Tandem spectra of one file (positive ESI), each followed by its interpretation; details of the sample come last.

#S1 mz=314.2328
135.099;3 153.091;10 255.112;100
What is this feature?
Best ion formula, uncertain: C17H32NO4+. This scan alone may not settle the call. Much of the strong signal is not assigned to this ion. RT = 181 s

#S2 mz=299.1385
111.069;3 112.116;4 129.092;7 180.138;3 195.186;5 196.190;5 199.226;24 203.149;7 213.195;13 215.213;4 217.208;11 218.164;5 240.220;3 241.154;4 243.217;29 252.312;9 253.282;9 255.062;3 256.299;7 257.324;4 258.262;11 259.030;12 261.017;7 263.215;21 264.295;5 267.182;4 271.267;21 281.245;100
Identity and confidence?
Best ion formula, uncertain: C17H19N2O3+. This scan alone may not settle the call. Much of the strong signal is not assigned to this ion. RT = 210 s

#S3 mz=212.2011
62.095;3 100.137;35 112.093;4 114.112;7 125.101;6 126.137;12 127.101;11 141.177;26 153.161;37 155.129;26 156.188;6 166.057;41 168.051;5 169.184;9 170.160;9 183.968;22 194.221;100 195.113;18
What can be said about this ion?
Best ion formula, uncertain: C13H26NO+. This scan alone may not settle the call. Much of the strong signal is not assigned to this ion. RT = 139 s

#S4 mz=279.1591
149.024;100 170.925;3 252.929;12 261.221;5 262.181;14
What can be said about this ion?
C16H23O4+; most likely C16H22O4 as [M+H]+. No structure assigned. Class: Benzene and substituted derivatives. This scan alone may not settle the call. RT = 173 s.
Peak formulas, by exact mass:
  m/z 149.024 C8H5O3+
Candidates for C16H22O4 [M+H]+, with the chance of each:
  Dibutyl phthalate, CCCCOC(=O)c1ccccc1C(=O)OCCCC: 0.30
  Diisobutyl phthalate, CC(C)COC(=O)c1ccccc1C(=O)OCC(C)C: 0.10
  MEHP, CCCCC(CC)COC(=O)c1ccccc1C(=O)O: 0.07
  Octyl hydrogen phthalate, CCCCCCCCOC(=O)c1ccccc1C(=O)O: 0.05
  none of these: 0.48

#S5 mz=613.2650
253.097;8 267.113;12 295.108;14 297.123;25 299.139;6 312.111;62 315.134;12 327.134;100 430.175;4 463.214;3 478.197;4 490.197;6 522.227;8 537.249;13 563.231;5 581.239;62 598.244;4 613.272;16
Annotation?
C34H37N4O7+; most likely C34H36N4O7 as [M+H]+. No structure assigned. RT = 144 s.
Peak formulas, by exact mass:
  m/z 613.272 C34H37N4O7+ precursor
  m/z 581.239 C33H33N4O6+ (CH4O lost)
  m/z 563.231 C33H31N4O5+ (CH6O2 lost)
  m/z 537.249 C32H33N4O4+ (C2H4O3 lost)
  m/z 490.197 C27H28N3O6+
  m/z 327.134 C18H19N2O4+
  m/z 315.134 C17H19N2O4+
  m/z 312.111 C17H16N2O4+•
  m/z 299.139 C17H19N2O3+
  m/z 297.123 C17H17N2O3+
  m/z 295.108 C17H15N2O3+
  m/z 267.113 C16H15N2O2+
  m/z 253.097 C15H13N2O2+

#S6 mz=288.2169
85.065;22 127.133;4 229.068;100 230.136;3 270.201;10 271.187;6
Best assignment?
Best ion formula, uncertain: C15H30NO4+. This scan alone may not settle the call. Much of the strong signal is not assigned to this ion. RT = 176 s

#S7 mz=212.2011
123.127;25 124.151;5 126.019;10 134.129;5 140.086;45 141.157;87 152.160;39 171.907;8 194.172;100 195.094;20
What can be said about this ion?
Best ion formula, uncertain: C13H26NO+. This scan alone may not settle the call. Much of the strong signal is not assigned to this ion. RT = 216 s

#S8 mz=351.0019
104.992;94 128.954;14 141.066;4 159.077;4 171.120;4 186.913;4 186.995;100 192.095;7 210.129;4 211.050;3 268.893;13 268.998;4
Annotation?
Likely salt cluster ion: C8H12O8Na5+. RT = 163 s

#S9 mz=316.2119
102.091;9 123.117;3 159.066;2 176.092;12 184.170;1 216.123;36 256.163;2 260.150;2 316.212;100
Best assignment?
Tentatively COC(=O)CCC(=O)OCCN1C(C)(C)CC(O)CC1(C)C (C16H29NO5, [M+H]+). RT = 181 s.
Peak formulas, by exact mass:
  m/z 316.212 C16H30NO5+ precursor
  m/z 260.150 C12H22NO5+ (C4H8 lost)
  m/z 216.123 C10H18NO4+
  m/z 176.092 C7H14NO4+
  m/z 159.066 C7H11O4+
  m/z 123.117 C9H15+
  m/z 102.091 C5H12NO+
Candidates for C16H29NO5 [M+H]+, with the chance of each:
  COC(=O)CCC(=O)OCCN1C(C)(C)CC(O)CC1(C)C: 0.63
  C=C(CC(=O)OC)OOCCN1C(C)(C)CC(O)CC1(C)C: 0.06
  COC(=O)CCC(=O)OCCN1C(C)(C)CCC(O)C1(C)C: 0.03
  none of these: 0.28

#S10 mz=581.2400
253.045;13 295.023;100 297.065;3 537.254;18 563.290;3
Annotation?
Best ion formula, uncertain: C33H33N4O6+. This scan alone may not settle the call. RT = 144 s.
Peak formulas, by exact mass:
  m/z 253.045 C10H9N2O6+

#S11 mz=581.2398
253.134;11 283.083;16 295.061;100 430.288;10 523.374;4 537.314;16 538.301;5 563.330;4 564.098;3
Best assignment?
Best ion formula, uncertain: C33H33N4O6+. This scan alone may not settle the call. RT = 192 s.
Peak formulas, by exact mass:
  m/z 283.083 C14H11N4O3+
  m/z 253.134 C16H17N2O+

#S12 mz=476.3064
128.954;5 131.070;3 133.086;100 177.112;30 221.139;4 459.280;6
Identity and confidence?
Likely decaethylene glycol, OCCOCCOCCOCCOCCOCCOCCOCCOCCOCCO (C20H42O11, [M+NH4]+). RT = 152 s.
Peak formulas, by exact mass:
  m/z 459.280 C20H43O11+ (NH3 lost)
  m/z 177.112 C8H17O4+ (piece *CCOCCOCCOCCO)
  m/z 133.086 C6H13O3+ (piece *CCOCCOCCO)
Candidates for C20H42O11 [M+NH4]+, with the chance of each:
  decaethylene glycol, OCCOCCOCCOCCOCCOCCOCCOCCOCCOCCO: 0.86
  none of these: 0.14

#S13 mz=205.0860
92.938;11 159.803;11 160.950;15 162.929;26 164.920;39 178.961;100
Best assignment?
Likely inorganic or metal-containing ion. RT = 202 s

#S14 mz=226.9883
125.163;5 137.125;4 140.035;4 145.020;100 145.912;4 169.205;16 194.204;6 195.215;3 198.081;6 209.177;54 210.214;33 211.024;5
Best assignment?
Likely salt cluster ion: C4H7O5Na4+. This scan alone may not settle the call. RT = 166 s

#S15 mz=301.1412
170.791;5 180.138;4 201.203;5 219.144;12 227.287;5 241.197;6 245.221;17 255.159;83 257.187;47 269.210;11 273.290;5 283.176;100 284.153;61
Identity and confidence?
Best ion formula, uncertain: C16H22NaO4+. This ion alone may not settle the call. Much of the strong signal is not assigned to this ion. RT = 155 s

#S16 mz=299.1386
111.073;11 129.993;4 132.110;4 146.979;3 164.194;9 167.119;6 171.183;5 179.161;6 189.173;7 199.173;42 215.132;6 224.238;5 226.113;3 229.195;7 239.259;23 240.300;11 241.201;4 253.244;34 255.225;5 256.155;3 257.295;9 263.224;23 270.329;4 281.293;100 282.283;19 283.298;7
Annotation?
Best ion formula, uncertain: C17H19N2O3+. This scan alone may not settle the call. Much of the strong signal is not assigned to this ion. RT = 147 s

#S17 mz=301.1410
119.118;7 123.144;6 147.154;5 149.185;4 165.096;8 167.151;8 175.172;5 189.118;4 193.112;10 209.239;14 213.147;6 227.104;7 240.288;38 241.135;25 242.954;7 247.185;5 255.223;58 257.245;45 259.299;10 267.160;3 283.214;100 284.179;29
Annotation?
Best ion formula, uncertain: C16H22NaO4+. This scan alone may not settle the call. Much of the strong signal is not assigned to this ion. RT = 217 s

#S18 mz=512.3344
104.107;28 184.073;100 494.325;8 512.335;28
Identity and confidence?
Tentatively the lipid LPC 16:0;O (C24H50NO8P, [M+H]+). RT = 210 s.
Peak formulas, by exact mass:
  m/z 512.335 C24H51NO8P+ precursor
  m/z 494.325 C24H49NO7P+ (H2O lost)
  m/z 184.073 C5H15NO4P+
  m/z 104.107 C5H14NO+

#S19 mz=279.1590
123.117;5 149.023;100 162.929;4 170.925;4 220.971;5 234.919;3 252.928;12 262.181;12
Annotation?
C16H23O4+; most likely C16H22O4 as [M+H]+. No structure assigned. This scan alone may not settle the call. RT = 199 s.
Peak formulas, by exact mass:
  m/z 149.023 C8H5O3+
  m/z 123.117 C9H15+
Candidates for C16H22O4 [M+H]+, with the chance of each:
  Dibutyl phthalate, CCCCOC(=O)c1ccccc1C(=O)OCCCC: 0.11
  none of these: 0.89

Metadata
Sample origin: Homo sapiens
MS platform: LTQ Velos ETD
Study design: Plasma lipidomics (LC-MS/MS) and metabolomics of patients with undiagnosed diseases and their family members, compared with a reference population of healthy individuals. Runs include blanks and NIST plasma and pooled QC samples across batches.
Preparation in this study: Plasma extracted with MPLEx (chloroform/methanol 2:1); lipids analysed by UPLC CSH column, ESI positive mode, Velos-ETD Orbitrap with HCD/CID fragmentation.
Material: blood plasma
Method: LC-MS/MS lipidomics, positive mode
Clinical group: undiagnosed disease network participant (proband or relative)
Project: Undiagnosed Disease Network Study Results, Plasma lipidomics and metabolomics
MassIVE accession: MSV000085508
